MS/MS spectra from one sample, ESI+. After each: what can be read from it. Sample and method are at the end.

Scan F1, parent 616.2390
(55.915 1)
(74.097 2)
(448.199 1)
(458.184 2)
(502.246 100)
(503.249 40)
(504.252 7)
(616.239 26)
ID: Candidate ion formulas, none certain: C32H42NO7S2+, score 0.33. Eluted at 559 s.

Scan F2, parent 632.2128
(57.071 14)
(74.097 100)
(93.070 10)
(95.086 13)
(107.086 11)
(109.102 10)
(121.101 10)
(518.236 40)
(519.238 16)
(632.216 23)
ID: Small ions: 109.102 C8H13+, 107.086 C8H11+, 95.086 C7H11+, 93.070 C7H9+, 74.097 C4H12N+. Eluted at 561 s.

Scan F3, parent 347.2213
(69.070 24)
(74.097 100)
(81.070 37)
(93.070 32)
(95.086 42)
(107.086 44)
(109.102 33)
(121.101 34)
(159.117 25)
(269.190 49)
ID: Ion C21H31O4+, likely [M+H]+ of C21H30O4; structure open. Eluted at 561 s.
Assigned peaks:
269.190 = C19H25O+ loss of C2H6O3
109.102 = C8H13+
107.086 = C8H11+
95.086 = C7H11+
93.070 = C7H9+
81.070 = C6H9+
69.070 = C5H9+

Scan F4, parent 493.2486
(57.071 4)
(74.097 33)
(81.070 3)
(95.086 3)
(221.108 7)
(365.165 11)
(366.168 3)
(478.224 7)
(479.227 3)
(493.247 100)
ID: Candidate ion formulas, none certain: C32H33N2O3+, score 0.80. Top candidate: [M+H]+ of C32H32N2O3. Under C32H33N2O3+: fragments: 365.165 C25H21N2O+, 221.108 C15H13N2+, 95.086 C7H11+, 81.070 C6H9+, 74.097 C4H12N+, 57.071 C4H9+. Eluted at 563 s.

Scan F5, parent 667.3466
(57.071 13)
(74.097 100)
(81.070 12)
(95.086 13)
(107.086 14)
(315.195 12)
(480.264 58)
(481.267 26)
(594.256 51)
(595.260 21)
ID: Small ions: 107.086 C8H11+, 95.086 C7H11+, 81.070 C6H9+, 74.097 C4H12N+. Eluted at 563 s.

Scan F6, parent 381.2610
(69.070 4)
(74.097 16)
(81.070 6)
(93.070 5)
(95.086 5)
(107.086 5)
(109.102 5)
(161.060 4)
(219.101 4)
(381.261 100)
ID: Small ions: 109.102 C8H13+, 107.086 C8H11+, 95.086 C7H11+, 93.070 C7H9+, 81.070 C6H9+, 74.097 C4H12N+, 69.070 C5H9+. Eluted at 564 s.

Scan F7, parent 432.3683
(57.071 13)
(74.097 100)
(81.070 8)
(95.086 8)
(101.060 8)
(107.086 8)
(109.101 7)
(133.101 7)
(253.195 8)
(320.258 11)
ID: Ion formula probably C24H50NO5+. Eluted at 565 s.
Assigned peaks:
109.101 = C8H13+
107.086 = C8H11+
101.060 = C5H9O2+
95.086 = C7H11+
81.070 = C6H9+
74.097 = C4H12N+
57.071 = C4H9+

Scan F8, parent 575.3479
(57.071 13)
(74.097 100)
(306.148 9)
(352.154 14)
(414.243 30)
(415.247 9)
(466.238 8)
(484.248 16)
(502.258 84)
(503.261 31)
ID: Small ions: 74.097 C4H12N+. Eluted at 565 s.

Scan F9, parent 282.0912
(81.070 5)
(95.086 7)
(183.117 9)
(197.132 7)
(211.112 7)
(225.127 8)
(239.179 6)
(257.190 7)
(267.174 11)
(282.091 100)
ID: Small ions: 95.086 C7H11+, 81.070 C6H9+. Eluted at 566 s.

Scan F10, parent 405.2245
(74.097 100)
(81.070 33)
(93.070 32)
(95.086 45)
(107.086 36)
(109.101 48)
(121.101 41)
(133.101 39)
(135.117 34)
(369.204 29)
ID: Ion formula C21H34NaO6+; adduct and structure open. This ion alone may not settle the call. Eluted at 567 s.
Assigned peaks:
135.117 = C10H15+
109.101 = C8H13+
107.086 = C8H11+
95.086 = C7H11+
93.070 = C7H9+
81.070 = C6H9+

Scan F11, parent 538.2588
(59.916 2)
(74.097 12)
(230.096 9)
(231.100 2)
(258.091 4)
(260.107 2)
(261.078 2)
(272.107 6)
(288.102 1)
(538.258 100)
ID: Small ions: 74.097 C4H12N+. Eluted at 567 s.

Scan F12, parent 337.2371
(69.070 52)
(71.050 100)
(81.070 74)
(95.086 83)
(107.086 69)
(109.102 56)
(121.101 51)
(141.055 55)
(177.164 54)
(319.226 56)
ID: Ion C20H33O4+, likely [M+H]+ of C20H32O4; structure open. Eluted at 568 s.
Assigned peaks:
177.164 = C13H21+
141.055 = C7H9O3+
109.102 = C8H13+
107.086 = C8H11+
95.086 = C7H11+
81.070 = C6H9+
71.050 = C4H7O+
69.070 = C5H9+

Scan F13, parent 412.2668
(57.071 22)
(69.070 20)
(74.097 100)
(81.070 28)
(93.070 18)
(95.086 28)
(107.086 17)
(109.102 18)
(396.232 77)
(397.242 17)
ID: Small ions: 109.102 C8H13+, 107.086 C8H11+, 95.086 C7H11+, 93.070 C7H9+, 81.070 C6H9+, 69.070 C5H9+. Eluted at 570 s.

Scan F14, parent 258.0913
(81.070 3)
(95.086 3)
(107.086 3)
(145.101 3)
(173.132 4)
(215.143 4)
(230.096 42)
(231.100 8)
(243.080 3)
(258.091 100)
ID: Mass differences fit CO to 230.096. Small ions: 107.086 C8H11+, 95.086 C7H11+, 81.070 C6H9+. Candidate ion formulas, none certain: C18H12NO+, score 0.66. Eluted at 571 s.

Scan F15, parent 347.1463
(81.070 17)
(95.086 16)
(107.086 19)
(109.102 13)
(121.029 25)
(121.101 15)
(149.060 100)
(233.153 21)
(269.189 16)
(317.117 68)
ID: Ion formula probably C17H24NaO6+. Eluted at 572 s.
Assigned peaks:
233.153 = C15H21O2+
149.060 = C9H9O2+
121.029 = C7H5O2+
109.102 = C8H13+
107.086 = C8H11+
95.086 = C7H11+
81.070 = C6H9+

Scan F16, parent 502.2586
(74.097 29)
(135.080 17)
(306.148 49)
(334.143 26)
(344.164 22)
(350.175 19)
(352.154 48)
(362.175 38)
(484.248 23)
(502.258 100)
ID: Mass differences fit H2O to 484.248. Small ions: 135.080 C9H11O+, 74.097 C4H12N+. Eluted at 572 s.

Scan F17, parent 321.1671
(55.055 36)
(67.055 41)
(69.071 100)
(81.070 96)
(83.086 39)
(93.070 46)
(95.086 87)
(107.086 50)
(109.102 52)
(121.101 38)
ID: Ion C16H26NaO5+, likely [M+Na]+ of C16H26O5; structure open. Eluted at 573 s.
Assigned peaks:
109.102 = C8H13+
107.086 = C8H11+
95.086 = C7H11+
93.070 = C7H9+
83.086 = C6H11+
81.070 = C6H9+
69.071 = C5H9+
67.055 = C5H7+
55.055 = C4H7+
Candidates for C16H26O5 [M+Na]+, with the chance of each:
CC1CCC2C(C)C(O)OC3OC4(C)CCC1C32COO4: 10%
Artemether, COC1OC2OC3(C)CCC4C(C)CCC(C1C)C24OO3: 6%
something else: 84%

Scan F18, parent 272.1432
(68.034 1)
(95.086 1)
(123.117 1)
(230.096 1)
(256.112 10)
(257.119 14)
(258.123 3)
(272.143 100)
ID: Ion C20H18N+, likely [M+H]+ of C20H17N; structure open. Eluted at 573 s.

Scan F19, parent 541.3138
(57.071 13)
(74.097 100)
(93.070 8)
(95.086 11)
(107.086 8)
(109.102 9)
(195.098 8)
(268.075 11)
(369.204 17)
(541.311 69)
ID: Small ions: 109.102 C8H13+, 107.086 C8H11+, 95.086 C7H11+, 93.070 C7H9+, 74.097 C4H12N+. Eluted at 575 s.

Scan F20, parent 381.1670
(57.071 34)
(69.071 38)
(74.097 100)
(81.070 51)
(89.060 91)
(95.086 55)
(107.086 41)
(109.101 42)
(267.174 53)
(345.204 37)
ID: Ion formula probably C21H26NaO5+. Eluted at 577 s.
Assigned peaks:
267.174 = C19H23O+
109.101 = C8H13+
107.086 = C8H11+
95.086 = C7H11+
81.070 = C6H9+
69.071 = C5H9+
57.071 = C4H9+

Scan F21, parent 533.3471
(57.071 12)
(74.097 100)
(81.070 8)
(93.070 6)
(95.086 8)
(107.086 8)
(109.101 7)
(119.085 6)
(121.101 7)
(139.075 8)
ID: Small ions: 119.085 C9H11+, 109.101 C8H13+, 107.086 C8H11+, 95.086 C7H11+, 93.070 C7H9+, 81.070 C6H9+, 74.097 C4H12N+. Eluted at 577 s.

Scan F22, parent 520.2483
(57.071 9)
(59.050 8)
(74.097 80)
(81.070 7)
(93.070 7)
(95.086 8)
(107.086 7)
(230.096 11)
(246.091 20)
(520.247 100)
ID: Candidate ion formulas, none certain: C34H34NO4+, score 0.70. Under C34H34NO4+: main product ions: 246.091 C17H12NO+, 230.096 C17H12N+, 107.086 C8H11+, 95.086 C7H11+, 93.070 C7H9+, 81.070 C6H9+, 74.097 C4H12N+, 59.050 C3H7O+, 57.071 C4H9+. Eluted at 578 s.

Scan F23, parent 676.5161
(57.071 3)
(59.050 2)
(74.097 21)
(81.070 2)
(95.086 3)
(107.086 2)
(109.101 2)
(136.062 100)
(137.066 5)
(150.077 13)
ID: Small ions: 150.077 C6H8N5+, 136.062 C5H6N5+, 74.097 C4H12N+. Often a marker: 136.062 (protonated adenine); isomers are possible. Eluted at 579 s.

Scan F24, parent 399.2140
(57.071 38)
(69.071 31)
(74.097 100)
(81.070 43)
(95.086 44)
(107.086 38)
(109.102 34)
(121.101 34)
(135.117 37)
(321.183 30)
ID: Ion C22H32NaO5+, likely [M+Na]+ of C22H32O5; structure open. Eluted at 581 s.
Assigned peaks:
321.183 = C20H26NaO2+ loss of C2H6O3
135.117 = C10H15+
109.102 = C8H13+
107.086 = C8H11+
95.086 = C7H11+
81.070 = C6H9+
69.071 = C5H9+
57.071 = C4H9+

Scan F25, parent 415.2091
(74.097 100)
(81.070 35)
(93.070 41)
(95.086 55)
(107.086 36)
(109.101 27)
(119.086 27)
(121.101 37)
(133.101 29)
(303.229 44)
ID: Ion C22H32NaO6+, likely [M+Na]+ of C22H32O6; structure open. Eluted at 586 s.
Assigned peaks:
119.086 = C9H11+
109.101 = C8H13+
107.086 = C8H11+
95.086 = C7H11+
93.070 = C7H9+
81.070 = C6H9+

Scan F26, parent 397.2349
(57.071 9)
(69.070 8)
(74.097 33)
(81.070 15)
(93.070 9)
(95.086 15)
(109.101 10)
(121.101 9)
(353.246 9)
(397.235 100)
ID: Ion C23H34NaO4+, likely [M+Na]+ of C23H34O4; structure open. This ion alone may not settle the call. Eluted at 586 s.
Assigned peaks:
397.235 = C23H34NaO4+ (precursor)
353.246 = C22H34NaO2+ loss of CO2
109.101 = C8H13+
95.086 = C7H11+
93.070 = C7H9+
81.070 = C6H9+
69.070 = C5H9+
57.071 = C4H9+

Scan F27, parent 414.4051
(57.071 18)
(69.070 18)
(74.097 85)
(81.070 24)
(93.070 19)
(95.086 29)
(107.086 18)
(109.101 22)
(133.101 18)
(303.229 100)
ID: Small ions: 109.101 C8H13+, 107.086 C8H11+, 95.086 C7H11+, 93.070 C7H9+, 81.070 C6H9+, 74.097 C4H12N+, 69.070 C5H9+. Eluted at 588 s.

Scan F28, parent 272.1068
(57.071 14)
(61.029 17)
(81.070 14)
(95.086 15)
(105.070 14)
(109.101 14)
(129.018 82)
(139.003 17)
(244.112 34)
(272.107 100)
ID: Mass differences fit CO to 244.112. Small ions: 109.101 C8H13+, 105.070 C8H9+, 95.086 C7H11+, 81.070 C6H9+. Eluted at 589 s.

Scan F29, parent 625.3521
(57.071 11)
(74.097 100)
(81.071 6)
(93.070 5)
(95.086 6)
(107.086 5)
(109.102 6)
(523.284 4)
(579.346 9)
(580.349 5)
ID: Small ions: 109.102 C8H13+, 107.086 C8H11+, 95.086 C7H11+, 93.070 C7H9+, 74.097 C4H12N+. Candidate ion formulas, none certain: C32H53N2O8S+, score 0.09. Eluted at 589 s.

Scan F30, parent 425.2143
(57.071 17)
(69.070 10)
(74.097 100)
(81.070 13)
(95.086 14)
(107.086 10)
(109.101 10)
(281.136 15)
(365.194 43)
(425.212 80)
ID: Mass differences fit C2H4O2 to 365.194. Small ions: 109.101 C8H13+, 107.086 C8H11+, 95.086 C7H11+, 81.070 C6H9+, 74.097 C4H12N+, 69.070 C5H9+. Eluted at 590 s.

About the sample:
Source given for the study: environmental samples
Acquired on: Q Exactive HF
Preparation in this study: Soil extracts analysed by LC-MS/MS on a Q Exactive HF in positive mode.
Material: forest soil
Setting: forest
Method: positive mode LC-MS/MS, Q Exactive HF
Project: Tuebingen Forest Soil Meta-Metabolome
Tags: Soil, Meta-Metabolome
